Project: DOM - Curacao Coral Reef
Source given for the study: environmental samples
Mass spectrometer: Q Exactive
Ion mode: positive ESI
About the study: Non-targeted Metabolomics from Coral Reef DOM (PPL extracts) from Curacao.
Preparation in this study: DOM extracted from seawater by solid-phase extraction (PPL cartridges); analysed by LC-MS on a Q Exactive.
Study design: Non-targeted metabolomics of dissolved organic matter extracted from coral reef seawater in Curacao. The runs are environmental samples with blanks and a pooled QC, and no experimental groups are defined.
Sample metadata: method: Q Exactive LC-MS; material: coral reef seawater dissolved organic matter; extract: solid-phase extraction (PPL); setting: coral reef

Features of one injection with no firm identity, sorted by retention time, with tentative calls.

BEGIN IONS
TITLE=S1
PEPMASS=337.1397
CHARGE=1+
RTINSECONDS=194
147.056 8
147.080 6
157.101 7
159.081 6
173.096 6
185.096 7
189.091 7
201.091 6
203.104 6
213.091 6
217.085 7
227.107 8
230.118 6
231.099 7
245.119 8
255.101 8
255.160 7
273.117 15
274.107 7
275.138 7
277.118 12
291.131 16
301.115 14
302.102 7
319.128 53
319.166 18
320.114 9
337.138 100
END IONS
Ion formula C16H21N2O6+; adduct and structure open.

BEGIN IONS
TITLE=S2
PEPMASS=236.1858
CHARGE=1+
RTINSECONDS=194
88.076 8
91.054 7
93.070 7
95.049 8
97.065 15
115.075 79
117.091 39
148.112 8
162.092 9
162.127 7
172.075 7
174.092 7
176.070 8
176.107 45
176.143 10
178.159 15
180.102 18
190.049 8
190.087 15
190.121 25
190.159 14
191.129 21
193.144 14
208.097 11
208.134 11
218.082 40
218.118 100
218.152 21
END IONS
C11H26NO4+; most likely C11H22O4 as [M+NH4]+. No structure assigned.

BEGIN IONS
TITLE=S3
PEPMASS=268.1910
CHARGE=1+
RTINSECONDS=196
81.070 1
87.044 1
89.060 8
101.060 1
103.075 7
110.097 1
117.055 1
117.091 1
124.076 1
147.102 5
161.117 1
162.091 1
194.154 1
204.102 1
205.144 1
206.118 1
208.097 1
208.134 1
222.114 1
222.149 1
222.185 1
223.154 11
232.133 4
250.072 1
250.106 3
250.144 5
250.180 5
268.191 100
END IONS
Best ion formula, uncertain: C15H26NO3+.
Assigned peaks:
- 81.070 = C6H9+
- 87.044 = C4H7O2+
- 101.060 = C5H9O2+
- 103.075 = C5H11O2+
- 110.097 = C7H12N+
- 117.055 = C5H9O3+
- 117.091 = C6H13O2+
- 124.076 = C7H10NO+
- 147.102 = C7H15O3+
- 161.117 = C8H17O3+
- 194.154 = C12H20NO+ (loss of C3H6O2)
- 206.118 = C12H16NO2+ (loss of C3H10O)
- 208.134 = C12H18NO2+ (loss of C3H8O)
- 222.149 = C13H20NO2+ (loss of C2H6O)
- 222.185 = C14H24NO+ (loss of CH2O2)
- 250.180 = C15H24NO2+ (loss of H2O)
- 268.191 = C15H26NO3+ precursor

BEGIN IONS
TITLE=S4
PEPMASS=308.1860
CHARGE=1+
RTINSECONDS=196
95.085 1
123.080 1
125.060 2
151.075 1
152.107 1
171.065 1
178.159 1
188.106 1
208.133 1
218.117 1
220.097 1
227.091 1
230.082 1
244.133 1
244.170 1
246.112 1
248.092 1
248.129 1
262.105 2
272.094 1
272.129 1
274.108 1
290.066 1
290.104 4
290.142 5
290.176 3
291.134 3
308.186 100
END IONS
C17H26NO4+; most likely C17H25NO4 as [M+H]+. No structure assigned.

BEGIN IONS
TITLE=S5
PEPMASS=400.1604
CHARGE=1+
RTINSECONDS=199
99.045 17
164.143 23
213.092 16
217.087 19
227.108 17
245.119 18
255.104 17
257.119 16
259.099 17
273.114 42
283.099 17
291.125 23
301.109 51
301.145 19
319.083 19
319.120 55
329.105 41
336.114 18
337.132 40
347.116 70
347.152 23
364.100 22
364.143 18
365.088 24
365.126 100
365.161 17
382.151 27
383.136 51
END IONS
Ion formula C18H26NO9+; adduct and structure open. A better scan would help confirm this.

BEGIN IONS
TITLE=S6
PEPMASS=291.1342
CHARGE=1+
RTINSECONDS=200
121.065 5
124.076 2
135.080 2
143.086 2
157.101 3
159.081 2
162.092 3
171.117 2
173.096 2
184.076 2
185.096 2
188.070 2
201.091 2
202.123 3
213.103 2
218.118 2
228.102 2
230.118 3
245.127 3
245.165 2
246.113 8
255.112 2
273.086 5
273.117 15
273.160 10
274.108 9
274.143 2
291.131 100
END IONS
Precursor loses NH3 to 274.108, 2 H2O to 255.112, CH3NO to 246.113, C5H7NO3 to 162.092. By mass alone: 171.117 C13H15+, 157.101 C12H13+, 143.086 C11H11+, 135.080 C9H11O+, 124.076 C7H10NO+, 121.065 C8H9O+.

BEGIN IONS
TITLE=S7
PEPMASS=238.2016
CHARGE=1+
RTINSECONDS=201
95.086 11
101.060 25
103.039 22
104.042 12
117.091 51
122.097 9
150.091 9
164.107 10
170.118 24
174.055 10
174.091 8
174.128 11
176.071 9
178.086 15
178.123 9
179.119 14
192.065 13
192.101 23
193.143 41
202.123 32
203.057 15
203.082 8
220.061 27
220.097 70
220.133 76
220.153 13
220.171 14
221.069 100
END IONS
Best ion formula, uncertain: C11H28NO4+. A better scan would help confirm this.

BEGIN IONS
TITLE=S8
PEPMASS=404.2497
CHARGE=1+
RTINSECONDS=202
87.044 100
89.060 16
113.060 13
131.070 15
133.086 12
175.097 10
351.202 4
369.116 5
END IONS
Best ion formula, uncertain: C16H38NO10+. This ion alone may not settle the call.
Assigned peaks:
- 87.044 = C4H7O2+
- 89.060 = C4H9O2+
- 113.060 = C6H9O2+
- 131.070 = C6H11O3+
- 133.086 = C6H13O3+
- 175.097 = C8H15O4+
- 351.202 = C16H31O8+ (loss of 2 H2O + NH3)

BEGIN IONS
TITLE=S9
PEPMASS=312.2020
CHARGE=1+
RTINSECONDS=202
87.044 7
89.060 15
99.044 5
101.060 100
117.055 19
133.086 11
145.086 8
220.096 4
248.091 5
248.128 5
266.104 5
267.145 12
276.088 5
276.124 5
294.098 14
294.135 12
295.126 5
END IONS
[M+NH4]+ of C13H26O7; a weak lead is CCOC(=O)CCOCCOCCOCCOCCO or something close to it.
Assigned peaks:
- 87.044 = C4H7O2+
- 89.060 = C4H9O2+
- 99.044 = C5H7O2+
- 101.060 = C5H9O2+
- 117.055 = C5H9O3+
- 133.086 = C6H13O3+
- 145.086 = C7H13O3+
- 267.145 = C11H23O7+ (loss of C2H7N)
Structure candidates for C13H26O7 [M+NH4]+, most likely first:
- 33% CCOC(=O)CCOCCOCCOCCOCCO
- 67% other

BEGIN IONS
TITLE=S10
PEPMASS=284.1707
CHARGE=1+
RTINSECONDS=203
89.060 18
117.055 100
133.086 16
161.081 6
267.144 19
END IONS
[M+NH4]+ of C11H22O7; best candidate, uncertain: COC(=O)COCCOCCOCCOCCO.
Assigned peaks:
- 89.060 = C4H9O2+
- 117.055 = C5H9O3+
- 133.086 = C6H13O3+
- 267.144 = C11H23O7+ (loss of NH3)
Structure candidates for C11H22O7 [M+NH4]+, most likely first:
- 69% COC(=O)COCCOCCOCCOCCO
- 31% other

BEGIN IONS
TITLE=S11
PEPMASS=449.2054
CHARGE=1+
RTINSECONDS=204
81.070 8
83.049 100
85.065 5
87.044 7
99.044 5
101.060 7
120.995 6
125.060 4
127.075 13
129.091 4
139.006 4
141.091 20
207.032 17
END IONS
Best ion formula, uncertain: C17H37O11S+.
Assigned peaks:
- 81.070 = C6H9+
- 83.049 = C5H7O+
- 85.065 = C5H9O+
- 87.044 = C4H7O2+
- 99.044 = C5H7O2+
- 101.060 = C5H9O2+
- 120.995 = C3H5O3S+
- 125.060 = C7H9O2+
- 127.075 = C7H11O2+
- 129.091 = C7H13O2+
- 139.006 = C3H7O4S+
- 141.091 = C8H13O2+
- 207.032 = C7H11O5S+
Structure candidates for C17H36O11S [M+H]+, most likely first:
- 10% CC(O)COCC(COCC(C)O)(COCC(C)O)COCC(O)CS(=O)(=O)O (in silico)
- 90% other

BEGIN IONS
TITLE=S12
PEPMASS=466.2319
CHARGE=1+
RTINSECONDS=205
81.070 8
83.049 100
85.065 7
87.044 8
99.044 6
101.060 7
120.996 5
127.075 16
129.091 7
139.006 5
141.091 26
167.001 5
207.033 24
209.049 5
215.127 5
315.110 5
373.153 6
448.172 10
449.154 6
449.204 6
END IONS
Best ion formula, uncertain: C17H40NO11S+.
Assigned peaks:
- 81.070 = C6H9+
- 83.049 = C5H7O+
- 85.065 = C5H9O+
- 87.044 = C4H7O2+
- 99.044 = C5H7O2+
- 101.060 = C5H9O2+
- 120.996 = C3H5O3S+
- 127.075 = C7H11O2+
- 129.091 = C7H13O2+
- 139.006 = C3H7O4S+
- 141.091 = C8H13O2+
- 167.001 = C4H7O5S+
- 207.033 = C7H11O5S+
- 209.049 = C7H13O5S+
- 373.153 = C14H29O9S+ (loss of C3H11NO2)
- 449.204 = C17H37O11S+ (loss of NH3)

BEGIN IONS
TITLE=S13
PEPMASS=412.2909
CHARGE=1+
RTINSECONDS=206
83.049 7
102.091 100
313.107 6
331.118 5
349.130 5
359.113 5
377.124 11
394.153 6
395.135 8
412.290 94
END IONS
Best ion formula, uncertain: C19H42NO8+. This spectrum alone may not be enough to confirm it.
Assigned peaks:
- 83.049 = C5H7O+
- 412.290 = C19H42NO8+ precursor

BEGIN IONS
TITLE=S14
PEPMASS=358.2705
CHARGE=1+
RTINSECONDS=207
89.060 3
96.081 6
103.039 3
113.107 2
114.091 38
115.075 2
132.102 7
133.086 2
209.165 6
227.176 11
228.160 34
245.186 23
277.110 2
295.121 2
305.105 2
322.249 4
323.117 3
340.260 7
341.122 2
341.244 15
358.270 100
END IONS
[M+H]+ of C18H35N3O4; best candidate, uncertain: 6-[6-(6-aminohexanoylamino)hexanoylamino]hexanoic acid, NCCCCCC(=O)NCCCCCC(=O)NCCCCCC(=O)O.
Assigned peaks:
- 96.081 = C6H10N+
- 103.039 = C4H7O3+
- 113.107 = C6H13N2+
- 114.091 = C6H12NO+
- 115.075 = C6H11O2+
- 132.102 = C6H14NO2+
- 209.165 = C12H21N2O+
- 227.176 = C12H23N2O2+
- 228.160 = C12H22NO3+
- 245.186 = C12H25N2O3+
- 322.249 = C18H32N3O2+ (loss of 2 H2O)
- 340.260 = C18H34N3O3+ (loss of H2O)
- 341.244 = C18H33N2O4+ (loss of NH3)
- 358.270 = C18H36N3O4+ precursor
Structure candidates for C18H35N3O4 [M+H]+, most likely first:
- 66% 6-[6-(6-aminohexanoylamino)hexanoylamino]hexanoic acid, NCCCCCC(=O)NCCCCCC(=O)NCCCCCC(=O)O
- 34% other

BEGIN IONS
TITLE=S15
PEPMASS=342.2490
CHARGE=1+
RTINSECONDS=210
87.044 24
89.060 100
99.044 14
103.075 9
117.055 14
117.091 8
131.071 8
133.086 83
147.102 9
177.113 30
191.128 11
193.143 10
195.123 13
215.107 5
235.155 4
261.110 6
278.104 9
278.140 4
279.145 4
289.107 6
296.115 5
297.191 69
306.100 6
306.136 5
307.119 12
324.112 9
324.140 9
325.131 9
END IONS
C15H36NO7+; most likely C15H32O7 as [M+NH4]+. No structure assigned.
Assigned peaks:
- 87.044 = C4H7O2+
- 89.060 = C4H9O2+
- 99.044 = C5H7O2+
- 103.075 = C5H11O2+
- 117.055 = C5H9O3+
- 117.091 = C6H13O2+
- 131.071 = C6H11O3+
- 133.086 = C6H13O3+
- 147.102 = C7H15O3+
- 177.113 = C8H17O4+
- 193.143 = C9H21O4+
- 195.123 = C8H19O5+
- 297.191 = C13H29O7+ (loss of C2H7N)

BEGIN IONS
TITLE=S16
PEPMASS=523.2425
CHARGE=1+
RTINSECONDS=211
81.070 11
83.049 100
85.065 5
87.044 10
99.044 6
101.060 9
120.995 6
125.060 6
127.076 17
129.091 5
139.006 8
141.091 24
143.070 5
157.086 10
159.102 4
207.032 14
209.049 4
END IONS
By mass alone: 157.086 C8H13O3+, 141.091 C8H13O2+, 127.076 C7H11O2+, 125.060 C7H9O2+, 101.060 C5H9O2+, 99.044 C5H7O2+, 87.044 C4H7O2+, 83.049 C5H7O+, 81.070 C6H9+. Formula candidates: C20H43O13S+ 0.10.

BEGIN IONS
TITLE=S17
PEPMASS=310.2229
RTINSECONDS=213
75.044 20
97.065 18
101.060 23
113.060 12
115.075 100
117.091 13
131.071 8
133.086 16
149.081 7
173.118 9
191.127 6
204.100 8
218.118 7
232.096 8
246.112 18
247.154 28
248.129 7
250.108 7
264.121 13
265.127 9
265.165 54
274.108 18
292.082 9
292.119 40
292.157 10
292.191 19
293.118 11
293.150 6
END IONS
C14H32NO6+; most likely C14H28O6 as [M+NH4]+. No structure assigned.
Assigned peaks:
- 75.044 = C3H7O2+
- 97.065 = C6H9O+
- 101.060 = C5H9O2+
- 113.060 = C6H9O2+
- 115.075 = C6H11O2+
- 117.091 = C6H13O2+
- 131.071 = C6H11O3+
- 133.086 = C6H13O3+
- 149.081 = C6H13O4+
- 191.127 = C9H19O4+
- 247.154 = C12H23O5+ (loss of C2H9NO)
- 265.165 = C12H25O6+ (loss of C2H7N)

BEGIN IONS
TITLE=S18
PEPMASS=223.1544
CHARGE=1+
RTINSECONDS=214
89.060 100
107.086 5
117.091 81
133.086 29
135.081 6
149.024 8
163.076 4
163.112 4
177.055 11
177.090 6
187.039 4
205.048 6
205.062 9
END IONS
[M+H]+ of C10H22O5; best candidate, uncertain: 3,6,9,12-Tetraoxatetradecan-1-ol, CCOCCOCCOCCOCCO.
Assigned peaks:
- 89.060 = C4H9O2+
- 107.086 = C8H11+
- 117.091 = C6H13O2+
- 133.086 = C6H13O3+ (loss of C4H10O2)
- 135.081 = C9H11O+ (loss of CH12O4)
Structure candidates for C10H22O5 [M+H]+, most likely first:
- 58% 3,6,9,12-Tetraoxatetradecan-1-ol, CCOCCOCCOCCOCCO
- 42% other

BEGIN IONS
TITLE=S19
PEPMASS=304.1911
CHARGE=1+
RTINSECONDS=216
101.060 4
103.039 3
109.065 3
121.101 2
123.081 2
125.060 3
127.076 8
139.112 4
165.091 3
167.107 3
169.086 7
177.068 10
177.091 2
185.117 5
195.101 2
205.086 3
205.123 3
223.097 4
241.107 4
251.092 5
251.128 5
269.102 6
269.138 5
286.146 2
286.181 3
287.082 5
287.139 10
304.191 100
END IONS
Best ion formula, uncertain: C18H26NO3+.
Assigned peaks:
- 101.060 = C5H9O2+
- 103.039 = C4H7O3+
- 109.065 = C7H9O+
- 121.101 = C9H13+
- 123.081 = C8H11O+
- 125.060 = C7H9O2+
- 127.076 = C7H11O2+
- 139.112 = C9H15O+
- 165.091 = C10H13O2+
- 167.107 = C10H15O2+
- 169.086 = C9H13O3+
- 177.091 = C11H13O2+
- 185.117 = C10H17O3+
- 195.101 = C11H15O3+
- 205.086 = C12H13O3+ (loss of C6H13N)
- 205.123 = C13H17O2+ (loss of C5H9NO)
- 286.181 = C18H24NO2+ (loss of H2O)
- 304.191 = C18H26NO3+ precursor
